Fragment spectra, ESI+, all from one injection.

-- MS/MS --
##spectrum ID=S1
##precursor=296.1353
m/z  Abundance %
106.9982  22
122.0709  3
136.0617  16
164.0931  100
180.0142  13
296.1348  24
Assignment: Likely n6-ethyladenosine, CCNc1ncnc2c1ncn2C1OC(CO)C(O)C1O or a close isomer (C12H17N5O4, [M+H]+). Likely class: Purine nucleosides. Elutes at 71 s.
Structure candidates for C12H17N5O4 [M+H]+, most likely first: n6-ethyladenosine, CCNc1ncnc2c1ncn2C1OC(CO)C(O)C1O: 35%; N6,N6-Dimethyladenosine, CN(C)c1ncnc2c1ncn2C1OC(CO)C(O)C1O: 17%; CCn1cnc2c(ncn2C2OC(CO)C(O)C2O)c1=N: 4%; other: 44%
Fragment ions: 296.1348 precursor; 164.0931 C7H10N5+ (C5H8O4 lost)

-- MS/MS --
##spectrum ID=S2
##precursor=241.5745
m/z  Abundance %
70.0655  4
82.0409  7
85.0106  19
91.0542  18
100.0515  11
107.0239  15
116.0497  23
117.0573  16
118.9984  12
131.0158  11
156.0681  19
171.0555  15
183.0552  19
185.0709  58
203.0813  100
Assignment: Unassigned. Elutes at 257 s.

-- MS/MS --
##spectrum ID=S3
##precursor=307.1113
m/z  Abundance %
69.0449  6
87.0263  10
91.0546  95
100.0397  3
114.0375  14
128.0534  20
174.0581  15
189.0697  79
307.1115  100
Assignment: Candidate ion formulas, none certain: C15H19N2O3S+ (score 0.72, explains 100%). If right, neutral C15H18N2O3S, [M+H]+. If C15H19N2O3S+: fragment formulas: 189.0697 C7H13N2O2S+, 174.0581 C7H12NO2S+, 128.0534 C6H10NS+, 114.0375 C5H8NS+, 91.0546 C7H7+, 87.0263 C4H7S+, 69.0449 C3H5N2+. Elutes at 329 s.

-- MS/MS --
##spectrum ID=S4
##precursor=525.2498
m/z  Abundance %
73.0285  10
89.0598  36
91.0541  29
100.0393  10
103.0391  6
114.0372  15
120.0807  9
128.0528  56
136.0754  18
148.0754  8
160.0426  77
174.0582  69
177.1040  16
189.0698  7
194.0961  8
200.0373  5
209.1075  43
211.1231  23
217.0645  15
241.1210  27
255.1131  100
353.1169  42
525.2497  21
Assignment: Fragments with one fitting formula: 120.0807 C8H10N+, 103.0391 C4H7O3+, 100.0393 C4H6NO2+, 91.0541 C7H7+, 89.0598 C4H9O2+, 73.0285 C3H5O2+. Possible markers: 91.0541 (benzyl or tropylium), 89.0598 (polyethylene glycol unit). Elutes at 432 s.

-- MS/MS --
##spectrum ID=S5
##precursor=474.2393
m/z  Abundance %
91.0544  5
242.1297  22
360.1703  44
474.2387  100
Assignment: Tentative composition C28H32N3O4+. Elutes at 478 s.
Fragment ions: 474.2387 precursor; 360.1703 C22H22N3O2+ (C6H10O2 lost); 242.1297 C14H16N3O+; 91.0544 C7H7+

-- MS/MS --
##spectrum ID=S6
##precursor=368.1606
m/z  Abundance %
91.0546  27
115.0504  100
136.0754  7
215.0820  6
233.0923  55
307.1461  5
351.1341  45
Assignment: Likely formula C20H21N3O4 ([M+H]+, ion C20H22N3O4+). Elutes at 516 s.
Fragment ions: 351.1341 C20H19N2O4+ (NH3 lost); 307.1461 C19H19N2O2+ (CH3NO2 lost); 233.0923 C12H13N2O3+ (C8H9NO lost); 215.0820 C12H11N2O2+ (C8H11NO2 lost); 136.0754 C8H10NO+; 115.0504 C4H7N2O2+; 91.0546 C7H7+

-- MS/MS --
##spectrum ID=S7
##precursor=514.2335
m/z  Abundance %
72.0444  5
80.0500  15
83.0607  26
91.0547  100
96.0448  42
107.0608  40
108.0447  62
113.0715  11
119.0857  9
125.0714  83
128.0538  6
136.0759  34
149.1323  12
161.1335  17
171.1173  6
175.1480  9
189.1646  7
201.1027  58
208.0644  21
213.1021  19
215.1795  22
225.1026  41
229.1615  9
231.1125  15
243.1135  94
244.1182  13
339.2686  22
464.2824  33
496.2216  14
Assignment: Tentative composition C30H32N3O5+. Elutes at 523 s.
Fragment ions: 496.2216 C30H30N3O4+ (H2O lost); 243.1135 C14H15N2O2+; 231.1125 C13H15N2O2+; 225.1026 C14H13N2O+; 215.1795 C16H23+; 213.1021 C13H13N2O+; 208.0644 C13H8N2O+•; 201.1027 C12H13N2O+; 189.1646 C14H21+; 175.1480 C13H19+; 171.1173 C13H15+; 161.1335 C12H17+; 149.1323 C11H17+; 136.0759 C8H10NO+; 125.0714 C6H9N2O+; 119.0857 C9H11+; 113.0715 C5H9N2O+; 108.0447 C6H6NO+; 107.0608 C6H7N2+; 96.0448 C5H6NO+; 91.0547 C7H7+; 83.0607 C4H7N2+; 80.0500 C5H6N+; 72.0444 C3H6NO+

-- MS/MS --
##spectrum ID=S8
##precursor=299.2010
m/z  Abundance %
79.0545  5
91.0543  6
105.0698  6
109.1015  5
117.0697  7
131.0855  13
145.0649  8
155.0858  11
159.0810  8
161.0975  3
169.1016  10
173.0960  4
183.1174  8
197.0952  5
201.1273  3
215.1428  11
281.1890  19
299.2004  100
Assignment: Tentative composition C20H27O2+. This scan alone may not settle the call. Elutes at 560 s.
Fragment ions: 299.2004 precursor; 281.1890 C20H25O+ (H2O lost); 215.1428 C15H19O+ (C5H8O lost); 201.1273 C14H17O+ (C6H10O lost); 197.0952 C14H13O+ (C6H14O lost); 183.1174 C14H15+ (C6H12O2 lost); 173.0960 C12H13O+ (C8H14O lost); 169.1016 C13H13+ (C7H14O2 lost); 159.0810 C11H11O+ (C9H16O lost); 155.0858 C12H11+ (C8H16O2 lost); 145.0649 C10H9O+ (C10H18O lost); 131.0855 C10H11+ (C10H16O2 lost); 117.0697 C9H9+ (C11H18O2 lost); 109.1015 C8H13+ (C12H14O2 lost); 105.0698 C8H9+ (C12H18O2 lost); 91.0543 C7H7+; 79.0545 C6H7+

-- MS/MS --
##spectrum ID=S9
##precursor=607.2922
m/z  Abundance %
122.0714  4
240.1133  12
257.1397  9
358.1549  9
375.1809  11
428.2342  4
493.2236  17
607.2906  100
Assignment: Tentative composition C36H39N4O5+. Elutes at 578 s.
Structure candidates for C36H38N4O5 [M+H]+, most likely first: CCCc1nc(CC)n(C2=CCC(OC3CCC(=O)CC3)C=C2)c(=O)c1Cc1ccc(-c2ccccc2-c2noc(=O)[nH]2)cc1: 11%; other: 89%
Fragment ions: 607.2906 precursor; 493.2236 C30H29N4O3+ (C6H10O2 lost); 428.2342 C27H30N3O2+ (C9H9NO3 lost); 375.1809 C22H23N4O2+; 358.1549 C22H20N3O2+; 240.1133 C14H14N3O+; 122.0714 C6H8N3+

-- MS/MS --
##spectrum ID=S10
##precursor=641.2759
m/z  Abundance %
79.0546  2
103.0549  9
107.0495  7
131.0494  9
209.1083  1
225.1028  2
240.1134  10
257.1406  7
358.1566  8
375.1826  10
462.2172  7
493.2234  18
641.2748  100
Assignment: Fragments with one fitting formula: 103.0549 C8H7+, 79.0546 C6H7+. Elutes at 592 s.

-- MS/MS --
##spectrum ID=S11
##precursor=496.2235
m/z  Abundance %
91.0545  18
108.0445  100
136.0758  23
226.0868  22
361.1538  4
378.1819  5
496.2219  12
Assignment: Candidate ion formulas, none certain: C28H35NO5P+ (score 0.09, explains 100%). Fragments with one fitting formula: 91.0545 C7H7+. Possible markers: 91.0545 (benzyl or tropylium). Elutes at 596 s.

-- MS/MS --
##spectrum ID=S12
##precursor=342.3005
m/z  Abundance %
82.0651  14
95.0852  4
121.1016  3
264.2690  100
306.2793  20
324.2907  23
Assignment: Tentatively the lipid Cer 20:1;O2 (C20H39NO3, [M+H]+). Elutes at 763 s.
Fragment ions: 324.2907 C20H38NO2+ (H2O lost); 306.2793 C20H36NO+ (2 H2O lost); 264.2690 C18H34N+ (C2H6O3 lost); 95.0852 C7H11+; 82.0651 C5H8N+

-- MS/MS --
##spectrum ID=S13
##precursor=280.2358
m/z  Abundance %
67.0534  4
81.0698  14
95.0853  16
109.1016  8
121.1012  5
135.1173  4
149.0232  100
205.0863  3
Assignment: Ion formula C18H31O2+; adduct and structure open. What was isolated is the M+1 isotope of that ion. Elutes at 855 s.

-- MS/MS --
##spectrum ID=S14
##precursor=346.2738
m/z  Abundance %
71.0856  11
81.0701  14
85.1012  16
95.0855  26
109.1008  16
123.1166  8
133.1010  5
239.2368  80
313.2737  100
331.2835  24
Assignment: Tentative composition C22H36NO2+. This ion alone may not settle the call. Elutes at 883 s.
Fragment ions: 239.2368 C16H31O+ (C6H5NO lost); 133.1010 C10H13+; 123.1166 C9H15+; 109.1008 C8H13+; 95.0855 C7H11+; 85.1012 C6H13+; 81.0701 C6H9+; 71.0856 C5H11+

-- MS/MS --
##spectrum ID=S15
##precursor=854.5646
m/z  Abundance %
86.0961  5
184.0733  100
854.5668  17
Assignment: Tentatively the lipid PC 42:9;O (C50H82NO9P, [M+H-H2O]+). Elutes at 1151 s.
Fragment ions: 854.5668 precursor; 184.0733 C5H15NO4P+; 86.0961 C5H12N+

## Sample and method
Source: Mus musculus
MS platform: impact II
Preparation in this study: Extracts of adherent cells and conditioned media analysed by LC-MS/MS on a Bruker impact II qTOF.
Treatment: exposed to B. thailandensis
Dose: MOI 200
Time: 24 h post exposure
Strain: RAW264.7
Material: conditioned medium
Dataset: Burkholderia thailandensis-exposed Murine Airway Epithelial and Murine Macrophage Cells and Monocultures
